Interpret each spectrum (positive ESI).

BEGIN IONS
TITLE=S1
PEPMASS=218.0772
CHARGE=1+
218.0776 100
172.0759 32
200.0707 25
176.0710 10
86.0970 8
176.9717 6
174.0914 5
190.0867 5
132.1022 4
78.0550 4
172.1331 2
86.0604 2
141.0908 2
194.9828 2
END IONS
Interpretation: Fragments with one fitting formula: 86.0604 C4H8NO+, 78.0550 C2H8NO2+. No formula scored well. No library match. It comes off at 346 s.

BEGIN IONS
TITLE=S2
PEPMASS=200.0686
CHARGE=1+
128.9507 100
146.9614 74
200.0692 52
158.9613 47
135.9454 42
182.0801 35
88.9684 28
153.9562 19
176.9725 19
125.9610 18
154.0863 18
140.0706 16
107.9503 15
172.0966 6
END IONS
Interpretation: Composition C10H11NNaO2+; not identified further. This ion alone may not settle the call. Much of the strong signal is not assigned to this ion. It comes off at 362 s.

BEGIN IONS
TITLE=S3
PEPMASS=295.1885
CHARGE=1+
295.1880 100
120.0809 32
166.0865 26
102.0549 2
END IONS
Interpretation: Fragments with one fitting formula: 120.0809 C8H10N+, 102.0549 C4H8NO2+. Commonly read as 120.0809 (phenylalanine immonium), though other structures fit. No formula scored well. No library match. It comes off at 358 s.

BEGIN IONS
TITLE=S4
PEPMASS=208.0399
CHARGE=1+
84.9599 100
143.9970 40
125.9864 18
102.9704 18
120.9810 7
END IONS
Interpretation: Likely calcium adduct ion: CaC7H10N3O2+. Estimated probability 0.80. It comes off at 350 s.

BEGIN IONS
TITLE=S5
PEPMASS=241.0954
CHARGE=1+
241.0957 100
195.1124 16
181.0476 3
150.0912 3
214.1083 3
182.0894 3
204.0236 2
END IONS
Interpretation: Composition C12H14N2NaO2+; not identified further. This ion alone may not settle the call. It comes off at 371 s.

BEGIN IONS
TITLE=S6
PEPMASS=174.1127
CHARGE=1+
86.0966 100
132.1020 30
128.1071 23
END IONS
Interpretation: [M+H]+ of C8H15NO3; a weak lead is N-acetyl-l-leucine, CC(=O)NC(CC(C)C)C(=O)O or something close to it. Estimated probability 0.63. It comes off at 343 s.
Assigned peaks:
m/z 86.0966 C5H12N+ loss of C3H4O3
m/z 128.1071 C7H14NO+ loss of CH2O2
m/z 132.1020 C6H14NO2+ loss of C2H2O
Ranked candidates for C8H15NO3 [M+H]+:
0.63 N-acetyl-l-leucine, CC(=O)NC(CC(C)C)C(=O)O
0.06 N-Acetyl-allo-isoleucine, CCC(C)C(NC(C)=O)C(=O)O
0.06 N-acetyl-d-norleucine, CCCCC(NC(C)=O)C(=O)O
0.25 other

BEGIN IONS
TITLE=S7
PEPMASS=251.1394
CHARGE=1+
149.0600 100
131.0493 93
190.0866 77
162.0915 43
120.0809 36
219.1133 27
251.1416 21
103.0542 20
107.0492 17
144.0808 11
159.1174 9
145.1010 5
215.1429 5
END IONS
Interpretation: Best ion formula, uncertain: C13H19N2O3+. Estimated probability 0.60. It comes off at 333 s.
Assigned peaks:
m/z 103.0542 C8H7+ loss of C5H12N2O3
m/z 107.0492 C7H7O+ loss of C6H12N2O2
m/z 120.0809 C8H10N+ loss of C5H9NO3
m/z 131.0493 C9H7O+ loss of C4H12N2O2
m/z 144.0808 C10H10N+ loss of C3H9NO3
m/z 145.1010 C11H13+ loss of C2H6N2O3
m/z 149.0600 C9H9O2+ loss of C4H10N2O
m/z 159.1174 C12H15+ loss of CH4N2O3
m/z 162.0915 C10H12NO+ loss of C3H7NO2
m/z 190.0866 C11H12NO2+ loss of C2H7NO
m/z 219.1133 C12H15N2O2+ loss of CH4O
m/z 251.1416 C13H19N2O3+ precursor

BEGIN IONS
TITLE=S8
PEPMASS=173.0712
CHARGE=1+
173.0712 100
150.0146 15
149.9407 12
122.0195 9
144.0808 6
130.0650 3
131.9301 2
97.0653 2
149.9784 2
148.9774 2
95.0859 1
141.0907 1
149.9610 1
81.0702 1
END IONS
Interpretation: Neutral losses: HNCO to 130.0650. Fragments with one fitting formula: 130.0650 C9H8N+, 95.0859 C7H11+, 81.0702 C6H9+. Commonly read as 130.0650 (indole methylene), though other structures fit. No formula scored well. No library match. It comes off at 338 s.

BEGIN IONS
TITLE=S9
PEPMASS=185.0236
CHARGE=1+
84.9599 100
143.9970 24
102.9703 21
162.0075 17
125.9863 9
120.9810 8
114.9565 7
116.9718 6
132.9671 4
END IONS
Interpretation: Likely calcium adduct ion: CaC5H9N2O3+. Estimated probability 0.93. It comes off at 335 s.

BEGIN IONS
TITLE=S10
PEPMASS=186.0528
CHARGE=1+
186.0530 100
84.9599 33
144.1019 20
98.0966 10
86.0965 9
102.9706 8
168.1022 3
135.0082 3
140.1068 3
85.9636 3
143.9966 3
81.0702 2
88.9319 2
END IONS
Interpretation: Best ion formula, uncertain: C9H9NNaO2+. This ion alone may not settle the call. It comes off at 341 s.

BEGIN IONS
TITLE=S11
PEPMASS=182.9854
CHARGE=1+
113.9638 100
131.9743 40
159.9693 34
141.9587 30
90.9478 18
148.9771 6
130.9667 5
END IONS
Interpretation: Likely inorganic or metal-containing ion. Estimated probability 0.80. It comes off at 350 s.

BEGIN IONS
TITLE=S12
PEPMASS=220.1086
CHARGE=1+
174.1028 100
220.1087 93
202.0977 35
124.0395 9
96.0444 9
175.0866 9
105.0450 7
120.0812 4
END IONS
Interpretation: [M+H]+ of C11H13N3O2, probably N-(2-oxopiperidin-3-yl)pyridine-2-carboxamide, O=C(NC1CCCNC1=O)c1ccccn1. Estimated probability 0.75. It comes off at 344 s.
Assigned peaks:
m/z 96.0444 C5H6NO+ loss of C6H8N2O
m/z 105.0450 C6H5N2+ loss of C5H9NO2
m/z 120.0812 C8H10N+ loss of C3H4N2O2
m/z 124.0395 C6H6NO2+ loss of C5H8N2
m/z 174.1028 C10H12N3+ loss of CH2O2
m/z 175.0866 C10H11N2O+ loss of CH3NO
m/z 202.0977 C11H12N3O+ loss of H2O
m/z 220.1087 C11H14N3O2+ precursor
Ranked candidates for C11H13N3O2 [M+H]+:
0.75 N-(2-oxopiperidin-3-yl)pyridine-2-carboxamide, O=C(NC1CCCNC1=O)c1ccccn1
0.25 other

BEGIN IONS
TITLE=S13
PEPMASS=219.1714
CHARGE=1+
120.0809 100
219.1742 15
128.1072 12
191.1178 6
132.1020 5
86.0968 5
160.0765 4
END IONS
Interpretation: Best ion formula, uncertain: C10H23N2O3+. Estimated probability 0.60. It comes off at 345 s.
Assigned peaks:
m/z 86.0968 C5H12N+ loss of C5H11NO3
m/z 120.0809 C8H10N+ loss of C2H13NO3
m/z 128.1072 C7H14NO+ loss of C3H9NO2
m/z 132.1020 C6H14NO2+ loss of C4H9NO

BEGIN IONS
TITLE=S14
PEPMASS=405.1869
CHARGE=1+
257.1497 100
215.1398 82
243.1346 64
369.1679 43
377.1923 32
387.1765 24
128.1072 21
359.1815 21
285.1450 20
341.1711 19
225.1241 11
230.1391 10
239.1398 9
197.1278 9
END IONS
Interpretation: Ion C17H29N2O9+, likely [M+H]+ of C17H28N2O9; structure open. Estimated probability 0.84. It comes off at 353 s.
Assigned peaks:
m/z 128.1072 C7H14NO+
m/z 197.1278 C10H17N2O2+
m/z 215.1398 C10H19N2O3+ loss of C7H10O6
m/z 225.1241 C11H17N2O3+ loss of C6H12O6
m/z 230.1391 C11H20NO4+ loss of C6H9NO5
m/z 239.1398 C12H19N2O3+ loss of C5H10O6
m/z 243.1346 C11H19N2O4+ loss of C6H10O5
m/z 257.1497 C12H21N2O4+ loss of C5H8O5
m/z 285.1450 C13H21N2O5+ loss of C4H8O4
m/z 341.1711 C16H25N2O6+ loss of CH2O2 + H2O
m/z 359.1815 C16H27N2O7+ loss of CH2O2
m/z 369.1679 C17H25N2O7+ loss of 2 H2O
m/z 377.1923 C16H29N2O8+ loss of CO
m/z 387.1765 C17H27N2O8+ loss of H2O

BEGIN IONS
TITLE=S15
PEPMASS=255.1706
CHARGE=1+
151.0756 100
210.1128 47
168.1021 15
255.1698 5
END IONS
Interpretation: Ion C13H23N2O3+, likely [M+NH4]+ of C13H19NO3; structure open. Estimated probability 0.85. It comes off at 348 s.
Assigned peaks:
m/z 151.0756 C9H11O2+ loss of C4H12N2O
m/z 168.1021 C9H14NO2+ loss of C4H9NO
m/z 210.1128 C11H16NO3+ loss of C2H7N
m/z 255.1698 C13H23N2O3+ precursor
Ranked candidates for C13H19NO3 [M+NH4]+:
0.15 CCCC(=O)NCCc1ccc(O)c(OC)c1 (in silico)
0.06 COc1cc(CCNC(=O)C(C)C)ccc1O (in silico)
0.79 other

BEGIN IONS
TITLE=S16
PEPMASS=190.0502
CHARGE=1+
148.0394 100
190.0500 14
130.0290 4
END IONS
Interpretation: [M+H]+ of C10H7NO3; a weak lead is 1-Acetylisatin, CC(=O)N1C(=O)C(=O)c2ccccc21 or something close to it. Estimated probability 0.66. It comes off at 346 s.
Assigned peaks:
m/z 148.0394 C8H6NO2+ loss of C2H2O
m/z 190.0500 C10H8NO3+ precursor
Ranked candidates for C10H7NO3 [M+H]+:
0.39 1-Acetylisatin, CC(=O)N1C(=O)C(=O)c2ccccc21
0.05 (2-oxoindol-3-yl) acetate, CC(=O)OC1=c2ccccc2=NC1=O
0.56 other

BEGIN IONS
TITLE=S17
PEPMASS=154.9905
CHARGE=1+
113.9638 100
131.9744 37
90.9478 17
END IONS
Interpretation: Likely inorganic or metal-containing ion. Estimated probability 0.80. It comes off at 366 s.

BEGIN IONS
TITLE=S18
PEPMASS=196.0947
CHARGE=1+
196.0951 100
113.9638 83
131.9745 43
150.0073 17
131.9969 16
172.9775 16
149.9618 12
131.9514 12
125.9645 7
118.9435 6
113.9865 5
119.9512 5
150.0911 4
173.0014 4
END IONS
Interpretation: Composition C8H15NNaO3+; not identified further. This ion alone may not settle the call. Much of the strong signal is not assigned to this ion. It comes off at 344 s.

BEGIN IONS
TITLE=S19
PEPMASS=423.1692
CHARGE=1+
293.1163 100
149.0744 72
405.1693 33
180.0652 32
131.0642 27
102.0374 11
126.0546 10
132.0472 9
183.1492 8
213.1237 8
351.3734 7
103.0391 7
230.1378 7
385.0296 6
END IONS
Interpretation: Best ion formula, uncertain: C17H28NO11+. What was isolated is the M+1 isotope of that ion. It comes off at 365 s.

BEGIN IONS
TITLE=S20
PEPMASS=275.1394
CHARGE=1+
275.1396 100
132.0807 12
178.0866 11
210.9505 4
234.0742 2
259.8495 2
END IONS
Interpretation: Ion C15H19N2O3+, likely [M+H]+ of C15H18N2O3; structure open. Estimated probability 0.88. It comes off at 348 s.
Assigned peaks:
m/z 132.0807 C9H10N+ loss of C6H9NO3
m/z 178.0866 C10H12NO2+ loss of C5H7NO
m/z 275.1396 C15H19N2O3+ precursor

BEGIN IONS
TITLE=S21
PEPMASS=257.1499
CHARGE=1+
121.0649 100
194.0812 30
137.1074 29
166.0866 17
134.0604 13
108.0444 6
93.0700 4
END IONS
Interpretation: Best ion formula, uncertain: C12H21N2O4+. This spectrum alone may not be enough to confirm it. Estimated probability 0.81. It comes off at 352 s.
Assigned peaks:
m/z 93.0700 C7H9+ loss of C5H12N2O4
m/z 108.0444 C6H6NO+ loss of C6H15NO3
m/z 121.0649 C8H9O+ loss of C4H12N2O3
m/z 134.0604 C8H8NO+ loss of C4H13NO3
m/z 137.1074 C8H13N2+ loss of C4H8O4
m/z 166.0866 C9H12NO2+ loss of C3H9NO2
m/z 194.0812 C10H12NO3+ loss of C2H9NO

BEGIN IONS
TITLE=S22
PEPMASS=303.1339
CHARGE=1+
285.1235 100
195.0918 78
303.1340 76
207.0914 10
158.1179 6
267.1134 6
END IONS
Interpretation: [M+H]+ of C16H18N2O4; best candidate, uncertain: Aspergillspin B, OCC(O)C(O)CC(O)c1nccc2c1[nH]c1ccccc12. Estimated probability 0.54. It comes off at 332 s.
Assigned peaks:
m/z 195.0918 C13H11N2+ loss of C3H8O4
m/z 207.0914 C14H11N2+ loss of C2H8O4
m/z 267.1134 C16H15N2O2+ loss of 2 H2O
m/z 285.1235 C16H17N2O3+ loss of H2O
m/z 303.1340 C16H19N2O4+ precursor
Ranked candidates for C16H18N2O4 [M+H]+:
0.54 Aspergillspin B, OCC(O)C(O)CC(O)c1nccc2c1[nH]c1ccccc12
0.46 other

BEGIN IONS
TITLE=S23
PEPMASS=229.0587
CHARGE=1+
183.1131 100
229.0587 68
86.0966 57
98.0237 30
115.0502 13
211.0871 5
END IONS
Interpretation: Fragments with one fitting formula: 115.0502 C4H7N2O2+, 98.0237 C4H4NO2+. No formula scored well. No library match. It comes off at 373 s.

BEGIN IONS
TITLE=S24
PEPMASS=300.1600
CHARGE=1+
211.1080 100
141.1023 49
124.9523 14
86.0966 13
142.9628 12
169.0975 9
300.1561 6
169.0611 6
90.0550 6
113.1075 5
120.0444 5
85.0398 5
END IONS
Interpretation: Fragments with one fitting formula: 113.1075 C6H13N2+, 90.0550 C3H8NO2+, 86.0966 C5H12N+. No formula scored well. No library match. It comes off at 326 s.

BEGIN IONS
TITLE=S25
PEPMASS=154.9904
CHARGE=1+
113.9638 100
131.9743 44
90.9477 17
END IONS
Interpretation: Likely iron adduct ion: FeC4H7N2O+. Estimated probability 0.92. It comes off at 342 s.

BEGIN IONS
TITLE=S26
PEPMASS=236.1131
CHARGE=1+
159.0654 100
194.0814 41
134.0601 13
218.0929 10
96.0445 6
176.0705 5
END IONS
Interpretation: [M+NH4]+ of C9H14O6, probably triacetin, CC(=O)OCC(COC(C)=O)OC(C)=O. Estimated probability 0.85. It comes off at 340 s.
Assigned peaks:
m/z 159.0654 C7H11O4+ loss of C2H7NO2
Ranked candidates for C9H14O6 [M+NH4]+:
0.85 triacetin, CC(=O)OCC(COC(C)=O)OC(C)=O
0.15 other

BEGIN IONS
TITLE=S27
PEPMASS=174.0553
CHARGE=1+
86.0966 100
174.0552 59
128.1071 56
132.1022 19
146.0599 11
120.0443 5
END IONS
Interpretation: Composition C10H8NO2+; not identified further. A better scan would help confirm this. Much of the strong signal is not assigned to this ion. It comes off at 331 s.

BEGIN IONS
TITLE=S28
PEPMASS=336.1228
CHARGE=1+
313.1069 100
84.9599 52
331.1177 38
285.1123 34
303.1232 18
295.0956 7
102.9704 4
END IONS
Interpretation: Likely calcium adduct ion: CaC14H22N3O4+. Estimated probability 0.66. It comes off at 367 s.

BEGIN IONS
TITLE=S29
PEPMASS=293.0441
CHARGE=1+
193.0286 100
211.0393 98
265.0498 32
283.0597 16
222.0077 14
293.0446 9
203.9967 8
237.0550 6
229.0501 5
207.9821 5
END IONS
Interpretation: Likely metal adduct ion. Estimated probability 0.54. It comes off at 327 s.

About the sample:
Sample origin: Fusarium culmorum
Instrument: Q-Exactive
Preparation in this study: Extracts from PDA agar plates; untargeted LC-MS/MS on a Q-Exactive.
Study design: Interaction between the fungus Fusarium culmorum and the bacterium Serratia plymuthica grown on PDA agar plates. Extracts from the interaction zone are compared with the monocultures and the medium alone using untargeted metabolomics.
Medium: PDA agar
Treatment: monoculture
Data set: Fusarium - Serratia Interaction
